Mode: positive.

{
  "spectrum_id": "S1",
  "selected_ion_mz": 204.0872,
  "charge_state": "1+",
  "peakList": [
  {"Mz": 72.0811, "RelativeIntensity": 131, "assignment": "C4H10N+"},
  {"Mz": 84.0446, "RelativeIntensity": 103, "assignment": "C4H6NO+"},
  {"Mz": 86.0966, "RelativeIntensity": 208, "assignment": "C5H12N+"},
  {"Mz": 109.0650, "RelativeIntensity": 93, "assignment": "C7H9O+ (loss of CH5NO4)"},
  {"Mz": 126.0552, "RelativeIntensity": 399, "assignment": "C6H8NO2+ (loss of C2H6O3)"},
  {"Mz": 128.9508, "RelativeIntensity": 82},
  {"Mz": 132.1023, "RelativeIntensity": 381, "assignment": "C6H14NO2+ (loss of C2O3)"},
  {"Mz": 138.0554, "RelativeIntensity": 999, "assignment": "C7H8NO2+ (loss of CH6O3)"},
  {"Mz": 144.0659, "RelativeIntensity": 260, "assignment": "C6H10NO3+ (loss of C2H4O2)"},
  {"Mz": 148.1551, "RelativeIntensity": 76},
  {"Mz": 163.9405, "RelativeIntensity": 230},
  {"Mz": 168.0657, "RelativeIntensity": 89, "assignment": "C8H10NO3+ (loss of 2 H2O)"},
  {"Mz": 176.9728, "RelativeIntensity": 109},
  {"Mz": 186.9574, "RelativeIntensity": 69}
]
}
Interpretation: Likely N-acetylglucosamine, CC(=O)NC1C(O)OC(CO)C(O)C1O (C8H15NO6, [M+H-H2O]+). Likely class: Organooxygen compounds. Elutes at 52 s.
Candidates, with the chance of each: N-acetylglucosamine, CC(=O)NC1C(O)OC(CO)C(O)C1O as [M+H-H2O]+ 0.80; N-Acetyl-D-Mannosamine, CC(=O)NC(C=O)C(O)C(O)C(O)CO as [M+H-H2O]+ 0.06; CC(=O)NC1C2OCC(O2)C(O)C1O as [M+H]+ 0.05; other 0.09

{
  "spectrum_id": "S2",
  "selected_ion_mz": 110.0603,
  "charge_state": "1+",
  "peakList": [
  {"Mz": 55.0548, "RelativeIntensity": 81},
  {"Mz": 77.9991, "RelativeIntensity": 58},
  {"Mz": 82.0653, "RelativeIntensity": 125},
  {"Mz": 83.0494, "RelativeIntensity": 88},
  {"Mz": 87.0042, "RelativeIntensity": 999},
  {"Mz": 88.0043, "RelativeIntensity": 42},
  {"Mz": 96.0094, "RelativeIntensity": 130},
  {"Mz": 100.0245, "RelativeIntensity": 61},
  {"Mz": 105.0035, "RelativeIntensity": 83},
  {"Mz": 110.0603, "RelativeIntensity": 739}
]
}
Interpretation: Tentative composition C6H8NO+. A better scan would help confirm this. Much of the strong signal is not assigned to this ion. Elutes at 53 s.

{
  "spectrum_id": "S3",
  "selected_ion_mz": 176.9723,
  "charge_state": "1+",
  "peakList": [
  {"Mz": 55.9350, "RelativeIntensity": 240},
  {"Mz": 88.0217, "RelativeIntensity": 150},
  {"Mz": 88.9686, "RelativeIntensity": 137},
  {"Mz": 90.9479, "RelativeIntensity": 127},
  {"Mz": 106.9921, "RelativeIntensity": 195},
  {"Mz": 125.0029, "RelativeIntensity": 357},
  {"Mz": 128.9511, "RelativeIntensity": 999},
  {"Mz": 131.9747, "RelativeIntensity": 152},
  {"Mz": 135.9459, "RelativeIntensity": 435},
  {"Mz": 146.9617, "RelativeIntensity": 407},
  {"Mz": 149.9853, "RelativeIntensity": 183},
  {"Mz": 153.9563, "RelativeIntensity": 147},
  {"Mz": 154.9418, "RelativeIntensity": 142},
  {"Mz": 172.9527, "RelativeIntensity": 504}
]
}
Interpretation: Reads as inorganic or metal-containing ion. Elutes at 53 s.

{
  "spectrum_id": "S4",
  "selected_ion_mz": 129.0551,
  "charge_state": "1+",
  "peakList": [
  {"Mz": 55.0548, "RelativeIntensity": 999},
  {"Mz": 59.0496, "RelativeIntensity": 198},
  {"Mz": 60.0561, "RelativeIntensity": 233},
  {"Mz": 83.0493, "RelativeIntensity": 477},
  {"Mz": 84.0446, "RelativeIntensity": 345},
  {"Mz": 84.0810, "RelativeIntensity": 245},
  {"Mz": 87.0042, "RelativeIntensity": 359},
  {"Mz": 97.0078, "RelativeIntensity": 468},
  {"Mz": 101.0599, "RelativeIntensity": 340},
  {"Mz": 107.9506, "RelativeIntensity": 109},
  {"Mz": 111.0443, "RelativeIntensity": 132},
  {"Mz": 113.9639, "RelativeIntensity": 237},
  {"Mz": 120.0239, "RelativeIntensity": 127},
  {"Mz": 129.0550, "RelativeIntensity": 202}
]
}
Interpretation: Mass differences fit H2O to 111.0443, CO to 101.0599, CH2O2 to 83.0493, C2H2O3 to 55.0548. Fragments with one fitting formula: 111.0443 C6H7O2+, 101.0599 C5H9O2+, 84.0446 C4H6NO+, 83.0493 C5H7O+, 59.0496 C3H7O+, 55.0548 C4H7+. Possible markers: 84.0446 (glutamate or glutamine fragment). Formula: undetermined. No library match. Elutes at 53 s.

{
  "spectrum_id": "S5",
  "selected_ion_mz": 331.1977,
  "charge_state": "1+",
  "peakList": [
  {"Mz": 72.0811, "RelativeIntensity": 999, "assignment": "C4H10N+"},
  {"Mz": 86.0966, "RelativeIntensity": 910, "assignment": "C5H12N+"},
  {"Mz": 110.0715, "RelativeIntensity": 135, "assignment": "C5H8N3+"},
  {"Mz": 141.1026, "RelativeIntensity": 133, "assignment": "C7H13N2O+"},
  {"Mz": 152.0821, "RelativeIntensity": 224, "assignment": "C7H10N3O+"},
  {"Mz": 169.0979, "RelativeIntensity": 104, "assignment": "C8H13N2O2+"},
  {"Mz": 180.0772, "RelativeIntensity": 121, "assignment": "C8H10N3O2+"},
  {"Mz": 185.1653, "RelativeIntensity": 625, "assignment": "C10H21N2O+"},
  {"Mz": 186.1241, "RelativeIntensity": 682, "assignment": "C8H16N3O2+"},
  {"Mz": 203.0234, "RelativeIntensity": 420},
  {"Mz": 213.1603, "RelativeIntensity": 298, "assignment": "C11H21N2O2+"},
  {"Mz": 214.1187, "RelativeIntensity": 119, "assignment": "C9H16N3O3+"},
  {"Mz": 221.0334, "RelativeIntensity": 122},
  {"Mz": 314.2072, "RelativeIntensity": 128}
]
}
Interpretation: Tentatively Asn-Val-Val, CC(C)C(NC(=O)C(NC(=O)C(N)CC(N)=O)C(C)C)C(=O)O or a related isomer (C14H26N4O5, [M+H]+). Elutes at 54 s.
Candidates for C14H26N4O5 [M+H]+, with the chance of each: Asn-Val-Val, CC(C)C(NC(=O)C(NC(=O)C(N)CC(N)=O)C(C)C)C(=O)O 0.37; other 0.63

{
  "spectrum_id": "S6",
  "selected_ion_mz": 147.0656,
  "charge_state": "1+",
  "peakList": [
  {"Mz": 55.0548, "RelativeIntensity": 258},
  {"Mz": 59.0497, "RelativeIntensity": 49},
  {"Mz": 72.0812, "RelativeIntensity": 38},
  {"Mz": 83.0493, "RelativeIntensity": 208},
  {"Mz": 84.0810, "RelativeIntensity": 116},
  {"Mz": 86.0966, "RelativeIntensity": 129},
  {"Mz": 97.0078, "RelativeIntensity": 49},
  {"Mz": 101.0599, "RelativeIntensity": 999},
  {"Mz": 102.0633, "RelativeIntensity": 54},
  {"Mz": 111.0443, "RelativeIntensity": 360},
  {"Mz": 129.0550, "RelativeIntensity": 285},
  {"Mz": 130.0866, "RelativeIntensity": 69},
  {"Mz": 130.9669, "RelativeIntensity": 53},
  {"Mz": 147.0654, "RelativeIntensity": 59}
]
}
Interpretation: Mass differences fit H2O to 129.0550, 2 H2O to 111.0443, CH2O2 to 101.0599, CH2O2 + H2O to 83.0493. Fragments with one fitting formula: 129.0550 C6H9O3+, 101.0599 C5H9O2+, 84.0810 C5H10N+, 83.0493 C5H7O+, 55.0548 C4H7+. Formula: undetermined. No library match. Elutes at 54 s.

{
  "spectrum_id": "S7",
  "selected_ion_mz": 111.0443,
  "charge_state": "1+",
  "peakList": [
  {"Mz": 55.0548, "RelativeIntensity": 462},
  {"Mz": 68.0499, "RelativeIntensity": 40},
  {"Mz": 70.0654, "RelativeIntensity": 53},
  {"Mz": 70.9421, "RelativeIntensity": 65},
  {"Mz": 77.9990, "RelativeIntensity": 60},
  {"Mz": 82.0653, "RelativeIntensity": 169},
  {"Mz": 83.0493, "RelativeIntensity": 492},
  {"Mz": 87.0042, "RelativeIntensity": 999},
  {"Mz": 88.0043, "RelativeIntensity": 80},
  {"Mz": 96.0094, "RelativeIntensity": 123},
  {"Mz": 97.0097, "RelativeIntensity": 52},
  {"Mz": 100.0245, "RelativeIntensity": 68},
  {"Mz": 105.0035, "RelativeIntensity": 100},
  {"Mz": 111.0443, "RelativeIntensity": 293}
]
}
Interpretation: Composition C6H7O2+; not identified further. Possibly formed in the source. Elutes at 54 s.

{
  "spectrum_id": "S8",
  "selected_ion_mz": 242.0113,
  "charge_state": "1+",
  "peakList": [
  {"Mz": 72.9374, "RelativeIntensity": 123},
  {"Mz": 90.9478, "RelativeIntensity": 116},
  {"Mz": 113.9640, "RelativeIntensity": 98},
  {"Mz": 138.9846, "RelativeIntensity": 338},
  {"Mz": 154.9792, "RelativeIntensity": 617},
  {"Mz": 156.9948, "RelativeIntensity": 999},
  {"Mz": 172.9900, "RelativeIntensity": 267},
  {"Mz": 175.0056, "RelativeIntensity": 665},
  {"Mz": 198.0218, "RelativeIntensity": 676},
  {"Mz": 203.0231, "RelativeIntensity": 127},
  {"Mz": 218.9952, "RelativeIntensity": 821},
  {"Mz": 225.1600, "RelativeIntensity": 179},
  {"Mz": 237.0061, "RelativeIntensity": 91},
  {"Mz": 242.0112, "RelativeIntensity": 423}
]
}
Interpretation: Likely iron adduct ion: FeC8H12NO4+. Elutes at 55 s.

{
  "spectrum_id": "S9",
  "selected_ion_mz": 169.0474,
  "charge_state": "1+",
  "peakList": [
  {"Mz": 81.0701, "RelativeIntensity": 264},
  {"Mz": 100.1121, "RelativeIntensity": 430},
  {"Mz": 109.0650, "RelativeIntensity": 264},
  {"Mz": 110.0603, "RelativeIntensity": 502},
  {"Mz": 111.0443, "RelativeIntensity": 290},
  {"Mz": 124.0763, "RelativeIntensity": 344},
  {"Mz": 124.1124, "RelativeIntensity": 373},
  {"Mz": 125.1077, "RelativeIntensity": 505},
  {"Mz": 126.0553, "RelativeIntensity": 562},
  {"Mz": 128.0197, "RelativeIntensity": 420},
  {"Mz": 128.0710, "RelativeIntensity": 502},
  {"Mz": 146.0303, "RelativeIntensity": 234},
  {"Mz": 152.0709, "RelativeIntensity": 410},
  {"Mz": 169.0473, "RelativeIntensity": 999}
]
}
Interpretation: Formula: undetermined. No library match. Elutes at 56 s.

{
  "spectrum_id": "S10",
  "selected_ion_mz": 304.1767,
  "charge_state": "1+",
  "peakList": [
  {"Mz": 60.0561, "RelativeIntensity": 40},
  {"Mz": 98.0602, "RelativeIntensity": 83, "assignment": "C5H8NO+"},
  {"Mz": 120.0810, "RelativeIntensity": 46, "assignment": "C8H10N+"},
  {"Mz": 159.1129, "RelativeIntensity": 32},
  {"Mz": 200.1077, "RelativeIntensity": 42, "assignment": "C13H14NO+"},
  {"Mz": 217.1338, "RelativeIntensity": 238, "assignment": "C13H17N2O+ (loss of C2H5N3O)"},
  {"Mz": 218.1370, "RelativeIntensity": 37},
  {"Mz": 244.1448, "RelativeIntensity": 60, "assignment": "C14H18N3O+ (loss of CH4N2O)"},
  {"Mz": 245.1286, "RelativeIntensity": 931, "assignment": "C14H17N2O2+ (loss of CH5N3)"},
  {"Mz": 246.1322, "RelativeIntensity": 154},
  {"Mz": 287.1505, "RelativeIntensity": 127, "assignment": "C15H19N4O2+ (loss of NH3)"},
  {"Mz": 288.1544, "RelativeIntensity": 32},
  {"Mz": 304.1770, "RelativeIntensity": 999, "assignment": "precursor"}
]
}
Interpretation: [M+H]+ of C15H21N5O2; probably N=C(N)NCCCC1NC(=O)C(Cc2ccccc2)NC1=O or a near isomer. Likely class: Carboxylic acids and derivatives. Elutes at 57 s.
Candidates for C15H21N5O2 [M+H]+, with the chance of each: N=C(N)NCCCC1NC(=O)C(Cc2ccccc2)NC1=O 0.76; other 0.24

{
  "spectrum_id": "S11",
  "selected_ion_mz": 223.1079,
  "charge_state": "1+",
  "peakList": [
  {"Mz": 93.0702, "RelativeIntensity": 64, "assignment": "C7H9+"},
  {"Mz": 113.9638, "RelativeIntensity": 111},
  {"Mz": 120.0811, "RelativeIntensity": 999, "assignment": "C8H10N+"},
  {"Mz": 121.0653, "RelativeIntensity": 63, "assignment": "C8H9O+"},
  {"Mz": 121.0847, "RelativeIntensity": 84},
  {"Mz": 137.9648, "RelativeIntensity": 90},
  {"Mz": 141.9592, "RelativeIntensity": 58},
  {"Mz": 155.9750, "RelativeIntensity": 165},
  {"Mz": 156.9829, "RelativeIntensity": 65},
  {"Mz": 166.0866, "RelativeIntensity": 638, "assignment": "C9H12NO2+ (loss of C2H3NO)"},
  {"Mz": 167.0903, "RelativeIntensity": 78},
  {"Mz": 177.1027, "RelativeIntensity": 188, "assignment": "C10H13N2O+ (loss of CH2O2)"},
  {"Mz": 177.9567, "RelativeIntensity": 126},
  {"Mz": 200.9730, "RelativeIntensity": 134}
]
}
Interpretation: [M+H]+ of C11H14N2O3; probably Glycyl-phenylalanine, NCC(=O)NC(Cc1ccccc1)C(=O)O or a near isomer. Likely class: Carboxylic acids and derivatives. Elutes at 57 s.
Candidates for C11H14N2O3 [M+H]+, with the chance of each: Glycyl-phenylalanine, NCC(=O)NC(Cc1ccccc1)C(=O)O 0.86; other 0.14

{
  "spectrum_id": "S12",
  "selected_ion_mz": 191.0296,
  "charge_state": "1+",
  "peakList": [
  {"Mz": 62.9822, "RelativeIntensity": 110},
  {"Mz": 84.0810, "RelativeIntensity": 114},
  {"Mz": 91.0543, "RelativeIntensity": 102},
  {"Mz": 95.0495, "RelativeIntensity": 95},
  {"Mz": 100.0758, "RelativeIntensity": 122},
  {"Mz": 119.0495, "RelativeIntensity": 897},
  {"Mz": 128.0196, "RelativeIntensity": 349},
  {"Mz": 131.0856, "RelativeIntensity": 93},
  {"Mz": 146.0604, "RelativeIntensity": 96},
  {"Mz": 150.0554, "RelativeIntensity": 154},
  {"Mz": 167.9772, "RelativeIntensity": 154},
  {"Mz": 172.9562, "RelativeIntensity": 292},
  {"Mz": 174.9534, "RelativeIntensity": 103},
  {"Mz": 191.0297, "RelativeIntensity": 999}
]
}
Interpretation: Fragments with one fitting formula: 91.0543 C7H7+. Formula: undetermined. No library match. Elutes at 58 s.

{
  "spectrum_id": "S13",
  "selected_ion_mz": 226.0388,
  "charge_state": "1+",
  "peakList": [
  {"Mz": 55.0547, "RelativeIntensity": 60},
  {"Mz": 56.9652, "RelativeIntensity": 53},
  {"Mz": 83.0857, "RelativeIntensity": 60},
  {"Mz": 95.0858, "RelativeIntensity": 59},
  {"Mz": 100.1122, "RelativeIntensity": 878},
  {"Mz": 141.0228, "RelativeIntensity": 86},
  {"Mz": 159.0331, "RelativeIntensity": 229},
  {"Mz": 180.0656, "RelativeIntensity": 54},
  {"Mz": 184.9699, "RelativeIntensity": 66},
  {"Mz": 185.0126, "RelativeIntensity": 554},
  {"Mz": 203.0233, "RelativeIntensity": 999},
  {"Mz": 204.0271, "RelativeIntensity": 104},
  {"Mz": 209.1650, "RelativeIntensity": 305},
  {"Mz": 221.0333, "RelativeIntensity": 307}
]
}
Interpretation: Reads as metal adduct ion. Elutes at 58 s.

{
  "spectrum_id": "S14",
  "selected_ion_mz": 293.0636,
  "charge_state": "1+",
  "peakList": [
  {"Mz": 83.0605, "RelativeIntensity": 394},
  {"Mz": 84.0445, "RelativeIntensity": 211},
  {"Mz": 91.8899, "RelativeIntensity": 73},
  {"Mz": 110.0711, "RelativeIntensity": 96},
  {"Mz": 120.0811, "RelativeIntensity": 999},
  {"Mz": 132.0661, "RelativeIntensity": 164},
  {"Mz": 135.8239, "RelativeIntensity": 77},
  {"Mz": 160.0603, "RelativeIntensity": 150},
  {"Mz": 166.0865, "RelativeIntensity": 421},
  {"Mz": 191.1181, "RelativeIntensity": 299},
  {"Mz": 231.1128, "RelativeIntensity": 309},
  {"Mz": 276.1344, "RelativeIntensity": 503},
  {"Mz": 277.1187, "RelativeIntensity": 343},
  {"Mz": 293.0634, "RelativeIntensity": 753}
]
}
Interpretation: Fragments with one fitting formula: 132.0661 C5H10NO3+, 110.0711 C5H8N3+, 84.0445 C4H6NO+, 83.0605 C4H7N2+. Possible markers: 84.0445 (glutamate or glutamine fragment). Formula: undetermined. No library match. Elutes at 59 s.

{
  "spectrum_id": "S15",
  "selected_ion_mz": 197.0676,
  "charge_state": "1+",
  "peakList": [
  {"Mz": 108.0445, "RelativeIntensity": 27, "assignment": "C6H6NO+ (loss of CH3N3O2)"},
  {"Mz": 112.0506, "RelativeIntensity": 17, "assignment": "C4H6N3O+ (loss of C3H3NO2)"},
  {"Mz": 125.0029, "RelativeIntensity": 22},
  {"Mz": 136.0397, "RelativeIntensity": 65},
  {"Mz": 140.0459, "RelativeIntensity": 411, "assignment": "C5H6N3O2+ (loss of C2H3NO)"},
  {"Mz": 141.0491, "RelativeIntensity": 21},
  {"Mz": 153.1025, "RelativeIntensity": 24},
  {"Mz": 158.0562, "RelativeIntensity": 68, "assignment": "C5H8N3O3+ (loss of C2HN)"},
  {"Mz": 162.0186, "RelativeIntensity": 17},
  {"Mz": 174.9850, "RelativeIntensity": 21},
  {"Mz": 178.0502, "RelativeIntensity": 17},
  {"Mz": 179.0455, "RelativeIntensity": 103},
  {"Mz": 180.0487, "RelativeIntensity": 16},
  {"Mz": 197.0675, "RelativeIntensity": 999, "assignment": "precursor"}
]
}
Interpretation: [M+H]+ of C7H8N4O3; best candidate, uncertain: 1,7-dimethyluric acid, Cn1c(=O)[nH]c2[nH]c(=O)n(C)c2c1=O. Likely class: Imidazopyrimidines. Elutes at 60 s.
Candidates for C7H8N4O3 [M+H]+, with the chance of each: 1,7-dimethyluric acid, Cn1c(=O)[nH]c2[nH]c(=O)n(C)c2c1=O 0.57; 1,9-dimethyluric acid, Cn1c(=O)[nH]c2c([nH]c(=O)n2C)c1=O 0.04; 1,3-dimethyluric acid, Cn1c(=O)c2[nH]c(=O)[nH]c2n(C)c1=O 0.04; other 0.35

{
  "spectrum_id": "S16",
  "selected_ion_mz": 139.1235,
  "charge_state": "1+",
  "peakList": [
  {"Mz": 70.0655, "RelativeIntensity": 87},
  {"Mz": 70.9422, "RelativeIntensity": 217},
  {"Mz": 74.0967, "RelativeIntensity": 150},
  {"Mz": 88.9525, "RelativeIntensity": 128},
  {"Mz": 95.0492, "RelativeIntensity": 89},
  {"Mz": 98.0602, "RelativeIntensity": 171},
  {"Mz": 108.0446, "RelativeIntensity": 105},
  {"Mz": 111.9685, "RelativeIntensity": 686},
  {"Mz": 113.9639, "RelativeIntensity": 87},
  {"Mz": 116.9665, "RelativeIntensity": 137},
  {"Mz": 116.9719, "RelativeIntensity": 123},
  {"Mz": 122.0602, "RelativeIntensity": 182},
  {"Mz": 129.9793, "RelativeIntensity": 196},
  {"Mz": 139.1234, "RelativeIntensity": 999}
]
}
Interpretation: Composition C8H15N2+; not identified further. A better scan would help confirm this. Much of the strong signal is not assigned to this ion. Elutes at 61 s.

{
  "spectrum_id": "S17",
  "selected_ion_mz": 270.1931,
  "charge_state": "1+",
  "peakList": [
  {"Mz": 84.9599, "RelativeIntensity": 71},
  {"Mz": 127.0394, "RelativeIntensity": 82},
  {"Mz": 154.0865, "RelativeIntensity": 139, "assignment": "C8H12NO2+"},
  {"Mz": 165.0550, "RelativeIntensity": 74},
  {"Mz": 174.9009, "RelativeIntensity": 72},
  {"Mz": 183.1497, "RelativeIntensity": 198, "assignment": "C10H19N2O+ (loss of C2H5N3O)"},
  {"Mz": 192.9111, "RelativeIntensity": 70},
  {"Mz": 207.0656, "RelativeIntensity": 59},
  {"Mz": 211.1446, "RelativeIntensity": 690, "assignment": "C11H19N2O2+ (loss of CH5N3)"},
  {"Mz": 212.1480, "RelativeIntensity": 102},
  {"Mz": 220.9056, "RelativeIntensity": 58},
  {"Mz": 248.9008, "RelativeIntensity": 95},
  {"Mz": 253.1665, "RelativeIntensity": 107, "assignment": "C12H21N4O2+ (loss of NH3)"},
  {"Mz": 270.1927, "RelativeIntensity": 999, "assignment": "precursor"}
]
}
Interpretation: Ion C12H24N5O2+, likely [M+H]+ of C12H23N5O2; structure open. A better scan would help confirm this. Elutes at 62 s.
Candidates for C12H23N5O2 [M+H]+, with the chance of each: cyclo(L-Leu-Arg), CC(C)CC1NC(=O)C(CCCNC(=N)N)NC1=O 0.21; CCC(C)C1NC(=O)C(CCCNC(=N)N)NC1=O (in silico) 0.03; other 0.76

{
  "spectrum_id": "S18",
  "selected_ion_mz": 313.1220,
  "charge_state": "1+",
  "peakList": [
  {"Mz": 56.0501, "RelativeIntensity": 106, "assignment": "C3H6N+"},
  {"Mz": 65.0391, "RelativeIntensity": 52, "assignment": "C5H5+"},
  {"Mz": 66.0927, "RelativeIntensity": 41},
  {"Mz": 104.0530, "RelativeIntensity": 308, "assignment": "C4H10NS+"},
  {"Mz": 119.0498, "RelativeIntensity": 50, "assignment": "C8H7O+"},
  {"Mz": 136.0762, "RelativeIntensity": 999, "assignment": "C8H10NO+"},
  {"Mz": 143.0487, "RelativeIntensity": 46, "assignment": "C10H7O+"},
  {"Mz": 171.1498, "RelativeIntensity": 75},
  {"Mz": 246.9756, "RelativeIntensity": 48},
  {"Mz": 274.0613, "RelativeIntensity": 49},
  {"Mz": 279.3421, "RelativeIntensity": 46}
]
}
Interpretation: Tentatively Methionyl-tyrosine, CSCCC(N)C(=O)NC(Cc1ccc(O)cc1)C(=O)O or a related isomer (C14H20N2O4S, [M+H]+). Likely class: Carboxylic acids and derivatives. A better scan would help confirm this. Elutes at 62 s.
Candidates for C14H20N2O4S [M+H]+, with the chance of each: Methionyl-tyrosine, CSCCC(N)C(=O)NC(Cc1ccc(O)cc1)C(=O)O 0.70; other 0.30

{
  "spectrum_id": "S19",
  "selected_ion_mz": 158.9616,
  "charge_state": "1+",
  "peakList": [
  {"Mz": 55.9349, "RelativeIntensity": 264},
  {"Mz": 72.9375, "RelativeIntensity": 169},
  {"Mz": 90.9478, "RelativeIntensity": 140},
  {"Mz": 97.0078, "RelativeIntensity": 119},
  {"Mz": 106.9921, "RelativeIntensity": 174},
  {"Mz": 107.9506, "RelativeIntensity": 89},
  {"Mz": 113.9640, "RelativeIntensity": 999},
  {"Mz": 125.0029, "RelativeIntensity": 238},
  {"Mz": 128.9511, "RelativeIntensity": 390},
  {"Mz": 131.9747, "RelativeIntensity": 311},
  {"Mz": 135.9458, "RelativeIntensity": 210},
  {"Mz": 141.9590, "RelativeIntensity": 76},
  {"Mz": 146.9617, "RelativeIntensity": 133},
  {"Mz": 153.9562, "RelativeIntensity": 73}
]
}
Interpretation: Reads as inorganic or metal-containing ion. Elutes at 63 s.

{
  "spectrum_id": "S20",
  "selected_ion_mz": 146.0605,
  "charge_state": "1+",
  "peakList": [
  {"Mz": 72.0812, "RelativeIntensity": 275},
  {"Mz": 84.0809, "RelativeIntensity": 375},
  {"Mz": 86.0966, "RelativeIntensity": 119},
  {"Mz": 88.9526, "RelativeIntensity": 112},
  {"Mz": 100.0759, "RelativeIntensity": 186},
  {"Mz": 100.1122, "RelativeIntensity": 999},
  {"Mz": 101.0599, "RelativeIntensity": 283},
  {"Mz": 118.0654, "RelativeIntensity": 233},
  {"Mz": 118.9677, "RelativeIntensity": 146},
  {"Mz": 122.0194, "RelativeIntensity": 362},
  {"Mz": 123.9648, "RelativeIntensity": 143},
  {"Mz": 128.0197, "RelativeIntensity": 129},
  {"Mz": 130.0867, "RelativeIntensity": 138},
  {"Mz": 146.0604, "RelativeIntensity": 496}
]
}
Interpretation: Tentative composition C9H8NO+. A better scan would help confirm this. Much of the strong signal is not assigned to this ion. Elutes at 64 s.

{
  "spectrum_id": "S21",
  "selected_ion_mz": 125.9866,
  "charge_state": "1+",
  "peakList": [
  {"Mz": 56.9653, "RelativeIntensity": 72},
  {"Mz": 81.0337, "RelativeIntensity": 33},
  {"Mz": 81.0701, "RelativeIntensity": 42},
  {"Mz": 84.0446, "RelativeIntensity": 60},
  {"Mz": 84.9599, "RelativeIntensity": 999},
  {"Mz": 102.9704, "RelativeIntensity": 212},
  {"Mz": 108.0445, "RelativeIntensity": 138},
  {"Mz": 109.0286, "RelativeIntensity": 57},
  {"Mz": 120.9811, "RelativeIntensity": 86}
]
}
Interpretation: Likely calcium adduct ion: CaC3H4NO2+. Elutes at 65 s.

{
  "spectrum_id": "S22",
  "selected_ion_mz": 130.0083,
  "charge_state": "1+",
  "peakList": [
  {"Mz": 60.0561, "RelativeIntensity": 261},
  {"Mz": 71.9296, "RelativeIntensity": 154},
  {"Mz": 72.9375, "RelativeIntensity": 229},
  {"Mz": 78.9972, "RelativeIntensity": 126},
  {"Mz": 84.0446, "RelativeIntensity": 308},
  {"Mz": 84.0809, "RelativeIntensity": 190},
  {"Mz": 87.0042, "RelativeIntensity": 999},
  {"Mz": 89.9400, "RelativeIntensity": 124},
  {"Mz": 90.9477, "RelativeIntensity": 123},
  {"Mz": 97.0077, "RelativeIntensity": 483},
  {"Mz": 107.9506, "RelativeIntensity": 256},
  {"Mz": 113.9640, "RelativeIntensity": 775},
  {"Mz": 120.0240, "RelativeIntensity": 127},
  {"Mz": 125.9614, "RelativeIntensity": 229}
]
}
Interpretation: Formula: undetermined. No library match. Elutes at 66 s.

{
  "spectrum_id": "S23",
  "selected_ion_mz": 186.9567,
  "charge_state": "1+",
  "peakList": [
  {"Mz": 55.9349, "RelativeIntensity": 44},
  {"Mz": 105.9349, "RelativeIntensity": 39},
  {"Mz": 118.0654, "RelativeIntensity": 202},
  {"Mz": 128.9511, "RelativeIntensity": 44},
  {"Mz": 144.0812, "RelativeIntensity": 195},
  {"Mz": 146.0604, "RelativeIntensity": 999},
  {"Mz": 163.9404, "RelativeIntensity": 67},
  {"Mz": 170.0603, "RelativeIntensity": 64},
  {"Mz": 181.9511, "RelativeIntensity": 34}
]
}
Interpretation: Likely iron adduct ion: FeC4H5NO4+. A better scan would help confirm this. Elutes at 67 s.

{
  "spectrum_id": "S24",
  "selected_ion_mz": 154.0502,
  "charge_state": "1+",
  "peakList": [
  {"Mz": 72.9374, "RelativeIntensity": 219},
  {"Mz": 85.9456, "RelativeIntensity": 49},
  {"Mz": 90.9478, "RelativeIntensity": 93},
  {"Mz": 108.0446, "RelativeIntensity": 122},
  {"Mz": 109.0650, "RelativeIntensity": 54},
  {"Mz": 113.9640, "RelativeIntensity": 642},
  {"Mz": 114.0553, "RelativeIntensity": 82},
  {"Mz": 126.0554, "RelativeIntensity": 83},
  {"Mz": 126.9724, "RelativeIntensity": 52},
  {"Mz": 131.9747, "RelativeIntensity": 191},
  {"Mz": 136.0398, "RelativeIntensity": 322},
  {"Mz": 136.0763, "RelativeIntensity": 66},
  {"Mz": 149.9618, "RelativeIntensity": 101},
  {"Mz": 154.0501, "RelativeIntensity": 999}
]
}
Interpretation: Ion C7H8NO3+, likely [M+H]+ of C7H7NO3; structure open. Elutes at 69 s.

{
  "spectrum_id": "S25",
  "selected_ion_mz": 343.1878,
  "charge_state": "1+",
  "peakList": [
  {"Mz": 70.0655, "RelativeIntensity": 82, "assignment": "C4H8N+"},
  {"Mz": 72.0812, "RelativeIntensity": 165, "assignment": "C4H10N+"},
  {"Mz": 89.0598, "RelativeIntensity": 92},
  {"Mz": 130.0657, "RelativeIntensity": 249, "assignment": "C9H8N+"},
  {"Mz": 132.0817, "RelativeIntensity": 97, "assignment": "C9H10N+"},
  {"Mz": 133.0864, "RelativeIntensity": 104},
  {"Mz": 136.0762, "RelativeIntensity": 879, "assignment": "C8H10NO+"},
  {"Mz": 153.0664, "RelativeIntensity": 82, "assignment": "C7H9N2O2+"},
  {"Mz": 155.0817, "RelativeIntensity": 271, "assignment": "C7H11N2O2+"},
  {"Mz": 284.1395, "RelativeIntensity": 514, "assignment": "C16H18N3O2+ (loss of CH5N3)"},
  {"Mz": 285.1436, "RelativeIntensity": 162},
  {"Mz": 288.8601, "RelativeIntensity": 82},
  {"Mz": 326.1608, "RelativeIntensity": 83, "assignment": "C17H20N5O2+ (loss of NH3)"},
  {"Mz": 343.1883, "RelativeIntensity": 999, "assignment": "precursor"}
]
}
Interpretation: Tentative composition C17H23N6O2+. Elutes at 69 s.
Candidates for C17H22N6O2 [M+H]+, with the chance of each: NC(N)=NCCCC1NC(=O)C(Cc2c[nH]c3ccccc23)NC1=O 0.35; other 0.65

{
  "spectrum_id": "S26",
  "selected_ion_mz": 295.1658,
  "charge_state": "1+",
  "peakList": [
  {"Mz": 69.0703, "RelativeIntensity": 65, "assignment": "C5H9+"},
  {"Mz": 84.0446, "RelativeIntensity": 234, "assignment": "C4H6NO+"},
  {"Mz": 86.0966, "RelativeIntensity": 999, "assignment": "C5H12N+"},
  {"Mz": 87.0999, "RelativeIntensity": 62},
  {"Mz": 102.0551, "RelativeIntensity": 38},
  {"Mz": 120.0810, "RelativeIntensity": 486, "assignment": "C8H10N+"},
  {"Mz": 121.0846, "RelativeIntensity": 45},
  {"Mz": 136.0762, "RelativeIntensity": 58, "assignment": "C8H10NO+"},
  {"Mz": 166.0866, "RelativeIntensity": 434, "assignment": "C9H12NO2+"},
  {"Mz": 182.0816, "RelativeIntensity": 71, "assignment": "C9H12NO3+"},
  {"Mz": 186.0920, "RelativeIntensity": 39},
  {"Mz": 231.1131, "RelativeIntensity": 245, "assignment": "C13H15N2O2+ (loss of C2H8O2)"},
  {"Mz": 232.1168, "RelativeIntensity": 47},
  {"Mz": 277.1184, "RelativeIntensity": 132}
]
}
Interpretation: Tentatively H-Leu-Tyr-OH, CC(C)CC(N)C(=O)NC(Cc1ccc(O)cc1)C(=O)O or a related isomer (C15H22N2O4, [M+H]+). Elutes at 71 s.
Candidates for C15H22N2O4 [M+H]+, with the chance of each: H-Leu-Tyr-OH, CC(C)CC(N)C(=O)NC(Cc1ccc(O)cc1)C(=O)O 0.54; Ile-Tyr, CCC(C)C(N)C(=O)NC(Cc1ccc(O)cc1)C(=O)O 0.11; other 0.35

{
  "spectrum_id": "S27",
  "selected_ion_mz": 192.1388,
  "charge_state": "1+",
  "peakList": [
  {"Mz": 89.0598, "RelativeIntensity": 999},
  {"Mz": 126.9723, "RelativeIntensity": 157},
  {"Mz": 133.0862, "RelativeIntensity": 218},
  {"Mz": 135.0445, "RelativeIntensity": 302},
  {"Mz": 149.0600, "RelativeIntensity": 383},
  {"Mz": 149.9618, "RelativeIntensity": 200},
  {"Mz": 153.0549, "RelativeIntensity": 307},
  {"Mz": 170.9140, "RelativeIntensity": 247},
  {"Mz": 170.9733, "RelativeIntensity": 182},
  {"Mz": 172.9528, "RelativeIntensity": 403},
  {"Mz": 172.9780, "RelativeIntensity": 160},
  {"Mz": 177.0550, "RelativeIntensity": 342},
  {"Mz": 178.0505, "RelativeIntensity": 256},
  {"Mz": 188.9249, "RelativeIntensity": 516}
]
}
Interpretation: Tentative composition C12H18NO+. A better scan would help confirm this. Much of the strong signal is not assigned to this ion. Elutes at 73 s.

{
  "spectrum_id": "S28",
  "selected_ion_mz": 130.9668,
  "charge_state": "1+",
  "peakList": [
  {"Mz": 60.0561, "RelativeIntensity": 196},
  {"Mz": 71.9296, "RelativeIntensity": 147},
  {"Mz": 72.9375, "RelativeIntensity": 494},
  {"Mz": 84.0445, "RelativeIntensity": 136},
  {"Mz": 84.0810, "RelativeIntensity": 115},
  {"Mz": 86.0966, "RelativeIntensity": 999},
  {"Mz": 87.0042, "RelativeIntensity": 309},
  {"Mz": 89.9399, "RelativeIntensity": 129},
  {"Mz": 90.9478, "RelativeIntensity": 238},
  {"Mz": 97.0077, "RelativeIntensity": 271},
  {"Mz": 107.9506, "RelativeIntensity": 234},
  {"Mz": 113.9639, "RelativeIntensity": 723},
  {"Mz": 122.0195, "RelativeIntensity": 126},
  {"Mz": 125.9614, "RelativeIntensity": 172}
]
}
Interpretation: Likely iron adduct ion: FeC2H5NO2+. Elutes at 74 s.

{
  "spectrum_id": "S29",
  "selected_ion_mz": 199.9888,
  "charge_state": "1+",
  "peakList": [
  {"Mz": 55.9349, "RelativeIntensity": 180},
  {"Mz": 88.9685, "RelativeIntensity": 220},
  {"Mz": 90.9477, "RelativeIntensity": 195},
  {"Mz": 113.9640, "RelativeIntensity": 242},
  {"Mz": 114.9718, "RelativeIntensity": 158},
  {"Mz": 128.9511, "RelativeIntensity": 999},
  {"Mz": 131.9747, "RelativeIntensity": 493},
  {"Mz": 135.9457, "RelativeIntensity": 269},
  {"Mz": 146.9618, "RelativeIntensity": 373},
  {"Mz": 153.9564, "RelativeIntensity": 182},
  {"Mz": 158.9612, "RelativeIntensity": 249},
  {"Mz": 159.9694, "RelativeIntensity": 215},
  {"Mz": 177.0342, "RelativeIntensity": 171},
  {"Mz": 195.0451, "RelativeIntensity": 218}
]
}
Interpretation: Reads as inorganic or metal-containing ion. Elutes at 74 s.

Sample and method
Organism or sample type: Homo sapiens
Acquired on: Q Exactive
Preparation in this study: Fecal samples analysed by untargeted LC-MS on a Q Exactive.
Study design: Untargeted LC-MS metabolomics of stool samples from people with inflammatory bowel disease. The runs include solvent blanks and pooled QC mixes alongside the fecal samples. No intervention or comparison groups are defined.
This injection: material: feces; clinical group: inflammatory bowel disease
Dataset: IBD Stool Samples Metabolomics
MassIVE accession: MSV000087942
